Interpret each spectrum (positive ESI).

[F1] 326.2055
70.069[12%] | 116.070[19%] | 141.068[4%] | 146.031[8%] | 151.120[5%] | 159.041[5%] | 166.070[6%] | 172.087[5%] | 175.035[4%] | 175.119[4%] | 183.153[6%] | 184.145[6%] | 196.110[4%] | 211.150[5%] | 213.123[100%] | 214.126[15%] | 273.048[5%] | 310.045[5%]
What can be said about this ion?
Tentatively Ile-Pro-Pro, CCC(C)C(N)C(=O)N1CCCC1C(=O)N1CCCC1C(=O)O or a related isomer (C16H27N3O4, [M+H]+). Likely class: Polypeptides. Estimated probability 0.51. Retention 106 s.
Chance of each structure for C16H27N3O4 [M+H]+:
- Ile-Pro-Pro, CCC(C)C(N)C(=O)N1CCCC1C(=O)N1CCCC1C(=O)O: 0.33
- Leu-Pro-Pro, CC(C)CC(N)C(=O)N1CCCC1C(=O)N1CCCC1C(=O)O: 0.30
- none of these: 0.37
Assigned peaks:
- 116.070 C5H10NO2+
- 159.041 C5H7N2O4+
- 172.087 C10H10N3+
- 184.145 C9H18N3O+
- 213.123 C10H17N2O3+

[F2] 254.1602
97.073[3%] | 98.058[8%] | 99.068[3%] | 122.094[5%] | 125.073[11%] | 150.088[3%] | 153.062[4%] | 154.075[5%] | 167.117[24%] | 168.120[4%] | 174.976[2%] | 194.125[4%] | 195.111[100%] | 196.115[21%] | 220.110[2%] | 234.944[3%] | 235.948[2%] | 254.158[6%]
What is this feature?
Best ion formula, uncertain: C11H20N5O2+. This scan alone may not settle the call. Estimated probability 0.61. Retention 52 s.
Chance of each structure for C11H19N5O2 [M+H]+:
- Verpacamide A, NC(N)=NCCCC1NC(=O)C2CCCN2C1=O: 0.21
- none of these: 0.79
Assigned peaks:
- 122.094 C3H12N3O2+
- 125.073 C6H9N2O+
- 167.117 C9H15N2O+ (C2H5N3O lost)

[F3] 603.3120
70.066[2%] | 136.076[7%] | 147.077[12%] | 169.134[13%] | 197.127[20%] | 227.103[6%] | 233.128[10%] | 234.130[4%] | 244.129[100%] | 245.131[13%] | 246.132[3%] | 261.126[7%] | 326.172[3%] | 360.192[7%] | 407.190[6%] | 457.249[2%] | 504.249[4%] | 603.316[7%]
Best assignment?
Likely CC(C)C(N)C(=O)N1CCCC1C(=O)NC(Cc1ccc(O)cc1)C(=O)N1CCCC1C(=O)NC(CCC(N)=O)C(=O)O or a close isomer (C29H42N6O8, [M+H]+). Likely class: Polypeptides. Estimated probability 0.77. Retention 131 s.
Chance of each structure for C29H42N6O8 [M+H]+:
- CC(C)C(N)C(=O)N1CCCC1C(=O)NC(Cc1ccc(O)cc1)C(=O)N1CCCC1C(=O)NC(CCC(N)=O)C(=O)O: 0.77
- none of these: 0.23
Assigned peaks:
- 136.076 C8H10NO+
- 147.077 C5H11N2O3+
- 169.134 C9H17N2O+
- 197.127 C10H17N2O2+
- 233.128 C13H17N2O2+
- 244.129 C10H18N3O4+
- 504.249 C24H34N5O7+ (C5H9NO lost)
- 603.316 C29H43N6O8+ precursor

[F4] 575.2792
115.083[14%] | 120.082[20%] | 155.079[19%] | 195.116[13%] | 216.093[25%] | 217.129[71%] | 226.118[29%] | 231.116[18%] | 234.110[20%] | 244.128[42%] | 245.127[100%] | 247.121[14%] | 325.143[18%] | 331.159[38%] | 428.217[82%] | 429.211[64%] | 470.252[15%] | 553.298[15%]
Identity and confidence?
Tentatively NC(=O)CCC(NC(=O)C1CCCN1C(=O)C1CCCN1C(=O)C(N)Cc1ccccc1)C(=O)NC(CO)C(=O)O or a related isomer (C27H38N6O8, [M+H]+). Likely class: Polypeptides. This scan alone may not settle the call. Estimated probability 0.68. Retention 117 s.
Chance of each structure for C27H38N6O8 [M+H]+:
- NC(=O)CCC(NC(=O)C1CCCN1C(=O)C1CCCN1C(=O)C(N)Cc1ccccc1)C(=O)NC(CO)C(=O)O: 0.68
- none of these: 0.32
Assigned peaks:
- 120.082 C8H10N+
- 195.116 C15H15+
- 217.129 C8H17N4O3+
- 226.118 C10H16N3O3+
- 231.116 C18H15+
- 244.128 C10H18N3O4+
- 470.252 C22H36N3O8+

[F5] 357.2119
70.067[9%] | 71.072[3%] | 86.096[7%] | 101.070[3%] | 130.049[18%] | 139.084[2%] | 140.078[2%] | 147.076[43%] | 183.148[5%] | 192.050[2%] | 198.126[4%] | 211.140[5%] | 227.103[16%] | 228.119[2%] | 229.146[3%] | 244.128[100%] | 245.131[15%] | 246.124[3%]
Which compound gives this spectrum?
Tentatively Ile-Pro-Gln, CCC(C)C(N)C(=O)N1CCCC1C(=O)NC(CCC(N)=O)C(=O)O or a related isomer (C16H28N4O5, [M+H]+). Estimated probability 0.53. Retention 108 s.
Chance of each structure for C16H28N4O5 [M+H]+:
- Ile-Pro-Gln, CCC(C)C(N)C(=O)N1CCCC1C(=O)NC(CCC(N)=O)C(=O)O: 0.38
- Leu-Pro-Gln, CC(C)CC(N)C(=O)N1CCCC1C(=O)NC(CCC(N)=O)C(=O)O: 0.20
- none of these: 0.42
Assigned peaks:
- 86.096 C5H12N+
- 130.049 C5H8NO3+
- 147.076 C5H11N2O3+
- 183.148 C10H19N2O+
- 211.140 C6H19N4O4+
- 227.103 C10H15N2O4+
- 244.128 C10H18N3O4+

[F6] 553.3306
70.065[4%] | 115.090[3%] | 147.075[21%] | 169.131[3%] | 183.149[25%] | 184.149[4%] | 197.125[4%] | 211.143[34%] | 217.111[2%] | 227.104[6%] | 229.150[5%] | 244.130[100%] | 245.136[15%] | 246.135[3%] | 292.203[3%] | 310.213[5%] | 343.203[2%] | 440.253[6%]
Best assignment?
Tentatively CC(C)CC(N)C(=O)N1CCCC1C(=O)NC(C(=O)N1CCCC1C(=O)NC(CCC(N)=O)C(=O)O)C(C)C or a related isomer (C26H44N6O7, [M+H]+). Estimated probability 0.53. Retention 133 s.
Chance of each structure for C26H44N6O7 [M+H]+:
- CC(C)CC(N)C(=O)N1CCCC1C(=O)NC(C(=O)N1CCCC1C(=O)NC(CCC(N)=O)C(=O)O)C(C)C: 0.53
- CCC(C)C(N)C(=O)N1CCCC1C(=O)NC(C(=O)N1CCCC1C(=O)NC(CCC(N)=O)C(=O)O)C(C)C (in silico): 0.07
- none of these: 0.40
Assigned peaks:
- 70.065 C4H8N+
- 147.075 C5H11N2O3+
- 183.149 C10H19N2O+
- 211.143 C11H19N2O2+
- 244.130 C10H18N3O4+

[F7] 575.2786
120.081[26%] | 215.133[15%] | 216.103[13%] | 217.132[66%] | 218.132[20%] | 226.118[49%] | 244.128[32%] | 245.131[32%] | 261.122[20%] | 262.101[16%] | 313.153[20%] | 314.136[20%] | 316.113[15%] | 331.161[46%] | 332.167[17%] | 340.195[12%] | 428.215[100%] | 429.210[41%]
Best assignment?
Tentatively NC(=O)CCC(NC(=O)C1CCCN1C(=O)C1CCCN1C(=O)C(N)Cc1ccccc1)C(=O)NC(CO)C(=O)O or a related isomer (C27H38N6O8, [M+H]+). This scan alone may not settle the call. Estimated probability 0.55. Retention 119 s.
Chance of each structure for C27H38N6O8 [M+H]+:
- NC(=O)CCC(NC(=O)C1CCCN1C(=O)C1CCCN1C(=O)C(N)Cc1ccccc1)C(=O)NC(CO)C(=O)O: 0.55
- none of these: 0.45
Assigned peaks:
- 120.081 C8H10N+
- 216.103 C13H14NO2+
- 226.118 C10H16N3O3+
- 244.128 C10H18N3O4+

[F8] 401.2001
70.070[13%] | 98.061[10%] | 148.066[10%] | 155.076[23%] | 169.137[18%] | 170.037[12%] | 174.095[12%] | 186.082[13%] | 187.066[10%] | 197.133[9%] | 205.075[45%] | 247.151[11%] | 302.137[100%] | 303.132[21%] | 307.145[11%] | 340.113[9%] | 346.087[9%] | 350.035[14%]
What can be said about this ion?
Ion C17H29N4O7+, likely [M+H]+ of C17H28N4O7; structure open. Likely class: Polypeptides. This scan alone may not settle the call. Estimated probability 0.84. Retention 102 s.
Chance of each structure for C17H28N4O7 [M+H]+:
- CC(C)C(N)C(=O)N1CCCC1C(=O)NCC(=O)NC(CCC(=O)O)C(=O)O (in silico): 0.16
- none of these: 0.84
Assigned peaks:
- 98.061 C5H8NO+
- 197.133 C15H17+
- 205.075 C14H9N2+
- 247.151 C12H23O5+
- 302.137 C12H20N3O6+ (C5H9NO lost)

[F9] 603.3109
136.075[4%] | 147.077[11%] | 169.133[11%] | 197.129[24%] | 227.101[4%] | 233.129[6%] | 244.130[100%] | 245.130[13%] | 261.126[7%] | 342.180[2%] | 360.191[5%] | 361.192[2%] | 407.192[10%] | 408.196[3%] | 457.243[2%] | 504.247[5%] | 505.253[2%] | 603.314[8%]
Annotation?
Likely CC(C)C(N)C(=O)N1CCCC1C(=O)NC(Cc1ccc(O)cc1)C(=O)N1CCCC1C(=O)NC(CCC(N)=O)C(=O)O or a close isomer (C29H42N6O8, [M+H]+). Likely class: Polypeptides. Estimated probability 0.78. Retention 129 s.
Chance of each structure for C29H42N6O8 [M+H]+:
- CC(C)C(N)C(=O)N1CCCC1C(=O)NC(Cc1ccc(O)cc1)C(=O)N1CCCC1C(=O)NC(CCC(N)=O)C(=O)O: 0.78
- none of these: 0.22
Assigned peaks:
- 147.077 C5H11N2O3+
- 169.133 C9H17N2O+
- 197.129 C10H17N2O2+
- 233.129 C13H17N2O2+
- 244.130 C10H18N3O4+
- 504.247 C24H34N5O7+ (C5H9NO lost)
- 603.314 C29H43N6O8+ precursor

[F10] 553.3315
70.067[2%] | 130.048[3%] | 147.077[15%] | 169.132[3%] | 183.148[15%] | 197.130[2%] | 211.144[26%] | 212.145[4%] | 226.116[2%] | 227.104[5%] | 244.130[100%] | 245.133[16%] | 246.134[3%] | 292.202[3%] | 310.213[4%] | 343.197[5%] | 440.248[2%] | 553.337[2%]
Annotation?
Tentatively CC(C)CC(N)C(=O)N1CCCC1C(=O)NC(C(=O)N1CCCC1C(=O)NC(CCC(N)=O)C(=O)O)C(C)C or a related isomer (C26H44N6O7, [M+H]+). Estimated probability 0.54. Retention 135 s.
Chance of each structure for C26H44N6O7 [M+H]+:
- CC(C)CC(N)C(=O)N1CCCC1C(=O)NC(C(=O)N1CCCC1C(=O)NC(CCC(N)=O)C(=O)O)C(C)C: 0.54
- CCC(C)C(N)C(=O)N1CCCC1C(=O)NC(C(=O)N1CCCC1C(=O)NC(CCC(N)=O)C(=O)O)C(C)C (in silico): 0.07
- none of these: 0.39
Assigned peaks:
- 147.077 C5H11N2O3+
- 211.144 C11H19N2O2+
- 244.130 C10H18N3O4+
- 553.337 C26H45N6O7+ precursor

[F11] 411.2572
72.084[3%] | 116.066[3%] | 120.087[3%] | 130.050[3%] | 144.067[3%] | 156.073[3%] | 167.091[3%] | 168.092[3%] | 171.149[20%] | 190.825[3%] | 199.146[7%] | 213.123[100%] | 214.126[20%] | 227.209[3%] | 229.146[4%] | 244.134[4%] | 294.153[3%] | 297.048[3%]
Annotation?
Ion C20H35N4O5+, likely [M+H]+ of C20H34N4O5; structure open. This scan alone may not settle the call. Estimated probability 0.72. Retention 122 s.
Chance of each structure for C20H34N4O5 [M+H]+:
- CC(C)C(N)C(=O)NC(C(=O)N1CCCC1C(=O)N1CCCC1C(=O)O)C(C)C: 0.49
- none of these: 0.51
Assigned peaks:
- 171.149 C9H19N2O+
- 213.123 C10H17N2O3+

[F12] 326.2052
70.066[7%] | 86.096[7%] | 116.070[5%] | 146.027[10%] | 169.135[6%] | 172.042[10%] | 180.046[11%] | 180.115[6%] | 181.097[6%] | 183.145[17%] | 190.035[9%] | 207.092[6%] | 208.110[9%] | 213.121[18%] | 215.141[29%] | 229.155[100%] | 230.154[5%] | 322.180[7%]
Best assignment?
Ion C16H28N3O4+, likely [M+H]+ of C16H27N3O4; structure open. This scan alone may not settle the call. Estimated probability 0.71. Retention 131 s.
Chance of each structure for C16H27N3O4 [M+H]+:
- Ile-Pro-Pro, CCC(C)C(N)C(=O)N1CCCC1C(=O)N1CCCC1C(=O)O: 0.25
- Leu-Pro-Pro, CC(C)CC(N)C(=O)N1CCCC1C(=O)N1CCCC1C(=O)O: 0.24
- none of these: 0.51
Assigned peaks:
- 70.066 C4H8N+
- 86.096 C5H12N+
- 116.070 C5H10NO2+
- 169.135 C9H17N2O+
- 181.097 C9H13N2O2+
- 213.121 C10H17N2O3+
- 229.155 C11H21N2O3+ (C5H7NO lost)
- 230.154 C15H20NO+ (CH8N2O3 lost)

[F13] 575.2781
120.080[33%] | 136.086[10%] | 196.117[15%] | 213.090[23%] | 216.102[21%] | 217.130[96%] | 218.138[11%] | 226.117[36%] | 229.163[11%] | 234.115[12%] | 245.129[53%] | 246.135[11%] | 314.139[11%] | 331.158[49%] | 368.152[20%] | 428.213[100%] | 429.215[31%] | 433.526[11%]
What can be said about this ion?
Tentatively NC(=O)CCC(NC(=O)C1CCCN1C(=O)C1CCCN1C(=O)C(N)Cc1ccccc1)C(=O)NC(CO)C(=O)O or a related isomer (C27H38N6O8, [M+H]+). Likely class: Polypeptides. This scan alone may not settle the call. Estimated probability 0.63. Retention 121 s.
Chance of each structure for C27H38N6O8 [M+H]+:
- NC(=O)CCC(NC(=O)C1CCCN1C(=O)C1CCCN1C(=O)C(N)Cc1ccccc1)C(=O)NC(CO)C(=O)O: 0.63
- none of these: 0.37
Assigned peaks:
- 120.080 C8H10N+
- 136.086 C7H10N3+
- 216.102 C13H14NO2+
- 217.130 C8H17N4O3+
- 226.117 C10H16N3O3+
- 229.163 C10H21N4O2+
- 245.129 C14H17N2O2+
- 368.152 C21H22NO5+

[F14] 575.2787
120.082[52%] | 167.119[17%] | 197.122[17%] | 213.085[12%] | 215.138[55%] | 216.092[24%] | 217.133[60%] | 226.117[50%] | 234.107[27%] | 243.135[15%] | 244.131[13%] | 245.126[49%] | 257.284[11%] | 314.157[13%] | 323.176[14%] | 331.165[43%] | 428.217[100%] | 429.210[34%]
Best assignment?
Tentatively NC(=O)CCC(NC(=O)C1CCCN1C(=O)C1CCCN1C(=O)C(N)Cc1ccccc1)C(=O)NC(CO)C(=O)O or a related isomer (C27H38N6O8, [M+H]+). Likely class: Polypeptides. This scan alone may not settle the call. Estimated probability 0.64. Retention 127 s.
Chance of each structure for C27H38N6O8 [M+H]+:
- NC(=O)CCC(NC(=O)C1CCCN1C(=O)C1CCCN1C(=O)C(N)Cc1ccccc1)C(=O)NC(CO)C(=O)O: 0.64
- none of these: 0.36
Assigned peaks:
- 120.082 C8H10N+
- 167.119 C9H15N2O+
- 215.138 C10H19N2O3+
- 217.133 C13H17N2O+
- 234.107 C8H16N3O5+

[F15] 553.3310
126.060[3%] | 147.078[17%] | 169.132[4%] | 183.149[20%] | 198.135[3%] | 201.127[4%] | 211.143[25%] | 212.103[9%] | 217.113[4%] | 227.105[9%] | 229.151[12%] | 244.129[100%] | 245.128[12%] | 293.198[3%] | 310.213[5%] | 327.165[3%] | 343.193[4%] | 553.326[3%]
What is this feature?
Best ion formula, uncertain: C26H45N6O7+. This scan alone may not settle the call. Estimated probability 0.74. Retention 131 s.
Chance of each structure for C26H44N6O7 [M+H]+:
- CC(C)CC(N)C(=O)N1CCCC1C(=O)NC(C(=O)N1CCCC1C(=O)NC(CCC(N)=O)C(=O)O)C(C)C: 0.30
- CCC(C)C(N)C(=O)N1CCCC1C(=O)NC(C(=O)N1CCCC1C(=O)NC(CCC(N)=O)C(=O)O)C(C)C (in silico): 0.04
- none of these: 0.66
Assigned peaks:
- 183.149 C10H19N2O+
- 211.143 C11H19N2O2+
- 212.103 C9H14N3O3+
- 244.129 C10H18N3O4+
- 245.128 C14H17N2O2+

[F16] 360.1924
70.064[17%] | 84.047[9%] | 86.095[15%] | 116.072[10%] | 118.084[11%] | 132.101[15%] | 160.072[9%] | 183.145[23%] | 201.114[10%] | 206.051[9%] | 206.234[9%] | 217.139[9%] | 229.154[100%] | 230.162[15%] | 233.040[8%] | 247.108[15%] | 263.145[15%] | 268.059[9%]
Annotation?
Ion C16H30N3O4S+, likely [M+H]+ of C16H29N3O4S; structure open. This scan alone may not settle the call. Estimated probability 0.77. Retention 134 s.
Chance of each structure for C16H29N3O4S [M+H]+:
- Met-Pro-Leu, CSCCC(N)C(=O)N1CCCC1C(=O)NC(CC(C)C)C(=O)O: 0.14
- Met-Pro-Ile, CCC(C)C(NC(=O)C1CCCN1C(=O)C(N)CCSC)C(=O)O: 0.12
- none of these: 0.74
Assigned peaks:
- 70.064 C4H8N+
- 86.095 C5H12N+
- 116.072 C5H10NO2+
- 132.101 C6H14NO2+
- 160.072 C5H10N3O3+
- 206.051 C7H12NO4S+
- 217.139 C10H21N2OS+
- 229.154 C11H21N2O3+

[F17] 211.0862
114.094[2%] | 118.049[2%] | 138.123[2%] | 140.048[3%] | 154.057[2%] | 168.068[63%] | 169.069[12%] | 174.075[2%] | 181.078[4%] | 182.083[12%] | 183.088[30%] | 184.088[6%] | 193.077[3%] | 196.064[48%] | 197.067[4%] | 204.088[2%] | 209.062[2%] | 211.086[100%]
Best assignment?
[M+H]+ of C13H10N2O, probably Pyocyanin, C[n+]1c2ccccc2nc2c([O-])cccc21. Likely class: Diazanaphthalenes. Estimated probability 0.89. Retention 112 s.
Chance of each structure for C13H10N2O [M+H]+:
- Pyocyanin, C[n+]1c2ccccc2nc2c([O-])cccc21: 0.89
- none of these: 0.11
Assigned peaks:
- 140.048 C10H6N+ (C3H5NO lost)
- 181.078 C12H9N2+ (CH2O lost)
- 193.077 C13H9N2+ (H2O lost)
- 211.086 C13H11N2O+ precursor

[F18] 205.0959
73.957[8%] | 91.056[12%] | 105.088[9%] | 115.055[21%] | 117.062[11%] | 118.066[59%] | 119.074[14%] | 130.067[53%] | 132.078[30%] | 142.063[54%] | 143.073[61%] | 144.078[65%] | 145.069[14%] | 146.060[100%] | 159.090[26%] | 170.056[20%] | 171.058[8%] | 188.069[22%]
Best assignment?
[M+H]+ of C11H12N2O2, probably Tryptophan, NC(Cc1c[nH]c2ccccc12)C(=O)O. Likely class: Indoles and derivatives. Estimated probability 0.70. Retention 106 s.
Chance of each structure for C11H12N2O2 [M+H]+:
- Tryptophan, NC(Cc1c[nH]c2ccccc12)C(=O)O: 0.70
- none of these: 0.30
Assigned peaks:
- 91.056 C7H7+
- 115.055 C9H7+ (C2H6N2O2 lost)
- 118.066 C8H8N+ from *c1c[nH]c2ccccc12
- 146.060 C9H8NO+ (C2H5NO lost)
- 159.090 C10H11N2+ tryptophan immonium
- 188.069 C11H10NO2+ (NH3 lost)

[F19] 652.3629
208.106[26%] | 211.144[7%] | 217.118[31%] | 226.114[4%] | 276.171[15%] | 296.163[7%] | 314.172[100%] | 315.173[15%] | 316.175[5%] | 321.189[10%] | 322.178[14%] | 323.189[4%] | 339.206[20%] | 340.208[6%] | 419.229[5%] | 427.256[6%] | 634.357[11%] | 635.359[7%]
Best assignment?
Ion C30H50N7O9+, likely [M+H]+ of C30H49N7O9; structure open. Likely class: Polypeptides. Estimated probability 0.88. Retention 131 s.
Chance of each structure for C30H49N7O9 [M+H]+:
- CC(C)CC(NC(=O)C1CCCN1C(=O)C(N)CCC(N)=O)C(=O)N1CCCC1C(=O)N1CCCC1C(=O)NC(C(=O)O)C(C)O (in silico): 0.13
- none of these: 0.87
Assigned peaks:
- 211.144 C11H19N2O2+
- 226.114 C5H16N5O5+
- 276.171 C15H22N3O2+
- 634.357 C30H48N7O8+ (H2O lost)

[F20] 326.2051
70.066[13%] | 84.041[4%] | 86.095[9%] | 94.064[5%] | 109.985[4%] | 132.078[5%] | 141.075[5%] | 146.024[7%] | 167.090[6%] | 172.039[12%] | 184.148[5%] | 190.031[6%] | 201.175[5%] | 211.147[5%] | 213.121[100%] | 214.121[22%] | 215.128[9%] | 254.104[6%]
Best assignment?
Ion C16H28N3O4+, likely [M+H]+ of C16H27N3O4; structure open. This scan alone may not settle the call. Estimated probability 0.80. Retention 116 s.
Chance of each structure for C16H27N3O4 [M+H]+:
- Ile-Pro-Pro, CCC(C)C(N)C(=O)N1CCCC1C(=O)N1CCCC1C(=O)O: 0.28
- Leu-Pro-Pro, CC(C)CC(N)C(=O)N1CCCC1C(=O)N1CCCC1C(=O)O: 0.26
- none of these: 0.46
Assigned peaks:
- 70.066 C4H8N+
- 86.095 C5H12N+
- 94.064 C6H8N+
- 172.039 C10H6NO2+
- 213.121 C10H17N2O3+

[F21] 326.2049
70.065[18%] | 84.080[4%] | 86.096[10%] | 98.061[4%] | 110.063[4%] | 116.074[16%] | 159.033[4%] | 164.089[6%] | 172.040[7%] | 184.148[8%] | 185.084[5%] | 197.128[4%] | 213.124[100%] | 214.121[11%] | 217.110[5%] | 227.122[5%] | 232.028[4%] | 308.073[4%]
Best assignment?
Tentatively Ile-Pro-Pro, CCC(C)C(N)C(=O)N1CCCC1C(=O)N1CCCC1C(=O)O or a related isomer (C16H27N3O4, [M+H]+). Likely class: Polypeptides. Estimated probability 0.51. Retention 112 s.
Chance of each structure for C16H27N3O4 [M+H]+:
- Ile-Pro-Pro, CCC(C)C(N)C(=O)N1CCCC1C(=O)N1CCCC1C(=O)O: 0.33
- Leu-Pro-Pro, CC(C)CC(N)C(=O)N1CCCC1C(=O)N1CCCC1C(=O)O: 0.30
- none of these: 0.37
Assigned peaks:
- 70.065 C4H8N+
- 84.080 C5H10N+
- 86.096 C5H12N+
- 172.040 C10H6NO2+
- 197.128 C10H17N2O2+
- 213.124 C10H17N2O3+

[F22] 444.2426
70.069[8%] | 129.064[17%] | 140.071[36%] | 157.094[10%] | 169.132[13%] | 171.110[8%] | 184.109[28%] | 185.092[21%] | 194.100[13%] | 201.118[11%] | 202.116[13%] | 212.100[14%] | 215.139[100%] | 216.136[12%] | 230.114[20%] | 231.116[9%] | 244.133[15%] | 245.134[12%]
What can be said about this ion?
Ion C19H34N5O7+, likely [M+H]+ of C19H33N5O7; structure open. This scan alone may not settle the call. Estimated probability 0.80. Retention 106 s.
Assigned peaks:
- 140.071 C7H10NO2+
- 184.109 C8H14N3O2+
- 185.092 C8H13N2O3+
- 215.139 C10H19N2O3+
- 230.114 C9H16N3O4+
- 244.133 C15H18NO2+

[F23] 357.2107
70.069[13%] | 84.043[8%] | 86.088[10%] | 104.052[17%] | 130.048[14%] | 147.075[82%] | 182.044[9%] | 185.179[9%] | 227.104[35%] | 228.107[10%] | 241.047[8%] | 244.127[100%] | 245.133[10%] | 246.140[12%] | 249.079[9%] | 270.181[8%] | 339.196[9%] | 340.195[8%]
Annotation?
Tentatively Ile-Pro-Gln, CCC(C)C(N)C(=O)N1CCCC1C(=O)NC(CCC(N)=O)C(=O)O or a related isomer (C16H28N4O5, [M+H]+). Estimated probability 0.52. Retention 104 s.
Chance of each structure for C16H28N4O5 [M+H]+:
- Ile-Pro-Gln, CCC(C)C(N)C(=O)N1CCCC1C(=O)NC(CCC(N)=O)C(=O)O: 0.38
- Leu-Pro-Gln, CC(C)CC(N)C(=O)N1CCCC1C(=O)NC(CCC(N)=O)C(=O)O: 0.20
- none of these: 0.42
Assigned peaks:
- 147.075 C5H11N2O3+
- 182.044 C8H8NO4+
- 244.127 C10H18N3O4+
- 270.181 C13H24N3O3+ (C3H5NO2 lost)

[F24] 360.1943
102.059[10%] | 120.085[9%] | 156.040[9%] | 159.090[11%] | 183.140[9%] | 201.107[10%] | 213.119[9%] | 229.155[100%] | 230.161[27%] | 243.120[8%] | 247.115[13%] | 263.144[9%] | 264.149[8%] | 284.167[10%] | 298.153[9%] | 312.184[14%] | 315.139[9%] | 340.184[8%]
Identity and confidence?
Best ion formula, uncertain: C16H30N3O4S+. This scan alone may not settle the call. Estimated probability 0.67. Retention 135 s.
Chance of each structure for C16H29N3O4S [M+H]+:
- Met-Pro-Ile, CCC(C)C(NC(=O)C1CCCN1C(=O)C(N)CCSC)C(=O)O: 0.21
- Met-Pro-Leu, CSCCC(N)C(=O)N1CCCC1C(=O)NC(CC(C)C)C(=O)O: 0.08
- Leu-Pro-Met, CSCCC(NC(=O)C1CCCN1C(=O)C(N)CC(C)C)C(=O)O: 0.03
- none of these: 0.68
Assigned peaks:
- 120.085 C5H14NS+
- 156.040 C5H6N3O3+
- 183.140 C11H19O2+
- 201.107 C9H17N2OS+
- 229.155 C11H21N2O3+
- 247.115 C15H19OS+
- 263.144 C11H23N2O3S+ (C5H7NO lost)
- 315.139 C14H23N2O4S+ (C2H7N lost)

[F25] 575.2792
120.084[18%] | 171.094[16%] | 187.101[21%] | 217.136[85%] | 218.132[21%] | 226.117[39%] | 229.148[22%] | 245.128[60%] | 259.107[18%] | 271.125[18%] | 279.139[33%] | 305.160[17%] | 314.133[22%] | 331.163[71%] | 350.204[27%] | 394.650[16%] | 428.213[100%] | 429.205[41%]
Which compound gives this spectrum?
Tentatively NC(=O)CCC(NC(=O)C1CCCN1C(=O)C1CCCN1C(=O)C(N)Cc1ccccc1)C(=O)NC(CO)C(=O)O or a related isomer (C27H38N6O8, [M+H]+). Likely class: Polypeptides. This scan alone may not settle the call. Estimated probability 0.69. Retention 132 s.
Chance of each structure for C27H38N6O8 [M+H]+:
- NC(=O)CCC(NC(=O)C1CCCN1C(=O)C1CCCN1C(=O)C(N)Cc1ccccc1)C(=O)NC(CO)C(=O)O: 0.69
- none of these: 0.31
Assigned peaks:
- 217.136 C13H17N2O+
- 226.117 C10H16N3O3+
- 245.128 C14H17N2O2+
- 259.107 C14H15N2O3+

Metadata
Species: Pseudomonas aeruginosa
Mass spectrometer: microTOF LC
Study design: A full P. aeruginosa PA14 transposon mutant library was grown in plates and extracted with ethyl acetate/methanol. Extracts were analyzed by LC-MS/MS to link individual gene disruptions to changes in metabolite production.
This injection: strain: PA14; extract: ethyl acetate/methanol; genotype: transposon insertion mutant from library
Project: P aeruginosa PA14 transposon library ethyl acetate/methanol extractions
